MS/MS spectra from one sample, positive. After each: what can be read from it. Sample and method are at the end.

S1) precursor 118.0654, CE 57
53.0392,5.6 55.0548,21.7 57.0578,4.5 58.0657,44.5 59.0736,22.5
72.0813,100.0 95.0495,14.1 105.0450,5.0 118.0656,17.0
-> Composition C8H8N+; not identified further. The spectrum may be mixed. RT 3.5 min.

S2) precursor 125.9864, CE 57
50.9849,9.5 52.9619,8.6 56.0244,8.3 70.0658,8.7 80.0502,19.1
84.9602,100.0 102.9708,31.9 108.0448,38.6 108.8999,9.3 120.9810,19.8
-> Probably not a sample metabolite as such: calcium adduct ion, CaC3H4NO2+. The spectrum may be mixed. RT 3.5 min.

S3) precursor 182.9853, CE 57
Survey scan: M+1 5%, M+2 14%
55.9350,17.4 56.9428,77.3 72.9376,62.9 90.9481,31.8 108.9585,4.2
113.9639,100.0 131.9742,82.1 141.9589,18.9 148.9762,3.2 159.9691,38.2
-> Likely inorganic or metal-containing ion. RT 3.5 min.

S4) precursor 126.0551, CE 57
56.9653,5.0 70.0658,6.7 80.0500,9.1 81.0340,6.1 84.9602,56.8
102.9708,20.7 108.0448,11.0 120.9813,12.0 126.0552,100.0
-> Composition C6H8NO2+; not identified further. The spectrum may be mixed. RT 3.5 min.

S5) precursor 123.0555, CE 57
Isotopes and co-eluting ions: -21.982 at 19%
66.9733,4.2 80.0500,49.4 [C5H6N+] 84.0027,5.8 96.0445,19.3 [C5H6NO+] 102.8813,5.0
118.0857,5.0 123.0554,100.0 [C6H7N2O+ (precursor)]
-> [M+H]+ of C6H6N2O; best candidate, uncertain: Nicotinamide, NC(=O)c1cccnc1. RT 3.5 min.
Ranked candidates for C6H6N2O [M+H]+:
- 0.56 Nicotinamide, NC(=O)c1cccnc1
- 0.39 Isonicotinamide, NC(=O)c1ccncc1
- 0.05 something else

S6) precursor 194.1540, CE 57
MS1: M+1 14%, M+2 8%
55.0548,1.8 [C4H7+] 67.0547,3.7 [C5H7+] 70.0655,4.4 [C4H8N+] 79.0546,2.8 [C6H7+] 81.0702,3.9 [C6H9+]
84.0447,2.4 [C4H6NO+] 84.0813,1.6 [C5H10N+] 91.0549,1.7 [C7H7+] 93.0701,2.0 [C7H9+] 95.0494,1.3 [C6H7O+]
95.0856,1.4 [C7H11+] 96.0808,1.4 [C6H10N+] 98.0603,2.9 [C5H8NO+] 107.0493,2.3 [C7H7O+] 135.0443,3.0
170.9141,2.4 188.9249,10.8 194.1540,100.0 [C12H20NO+ (precursor)]
-> Composition C12H20NO+; not identified further. RT 3.5 min.

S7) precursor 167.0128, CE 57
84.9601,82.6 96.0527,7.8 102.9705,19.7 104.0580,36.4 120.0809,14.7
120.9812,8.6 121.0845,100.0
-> Likely inorganic or metal-containing ion. This scan alone may not settle the call. RT 3.5 min.

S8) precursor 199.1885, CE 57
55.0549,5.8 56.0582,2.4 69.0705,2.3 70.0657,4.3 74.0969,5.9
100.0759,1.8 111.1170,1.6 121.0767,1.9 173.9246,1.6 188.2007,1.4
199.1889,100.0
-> [M+H]+ of C12H23NO; best candidate, uncertain: Azacyclotridecan-2-one, O=C1CCCCCCCCCCCN1. The selected precursor is its M+1 isotope peak. RT 3.5 min.

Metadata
Mass spectrometer: Thermo Q Exactive HF hybrid Orbitrap
Run details: medium: Brain Heart Infusion; treatment: Flecainidehydrochloride; material: bacterial growth medium; run type: medium control; dose: 20 µM
Study: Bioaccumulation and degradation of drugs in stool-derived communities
